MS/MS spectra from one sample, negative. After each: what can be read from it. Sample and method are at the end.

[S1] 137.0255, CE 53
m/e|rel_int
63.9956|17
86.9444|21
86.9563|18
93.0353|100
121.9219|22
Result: Neutral losses: CO2 to 93.0353. The spectrum may be mixed. Retention time: 20.7 min.

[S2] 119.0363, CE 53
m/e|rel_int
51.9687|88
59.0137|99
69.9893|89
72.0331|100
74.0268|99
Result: Best ion formula, uncertain: C5H3N4-. Much of the strong signal is not assigned to this ion. The spectrum may be mixed. Retention time: 21.4 min.

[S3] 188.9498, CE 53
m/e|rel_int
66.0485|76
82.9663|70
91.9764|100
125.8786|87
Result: Reads as inorganic or metal-containing ion. The spectrum may be mixed. Retention time: 20.7 min.

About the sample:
Source: Rattus norvegicus
MS platform: Thermo Q Exactive Orbitrap
Study design: Untargeted serum metabolomics of rats tested the effect of chronic social isolation, a depression model, and of chronic fluoxetine treatment. Group-housed control and isolated rats received fluoxetine or saline vehicle for 3 weeks.
Sample metadata: material: serum; health: control (group housed); time: 3 weeks treatment; treatment: vehicle (saline); chromatography: HILIC; SeQuant ZIC-HILIC (150 x 2.1mm,5um)
Project: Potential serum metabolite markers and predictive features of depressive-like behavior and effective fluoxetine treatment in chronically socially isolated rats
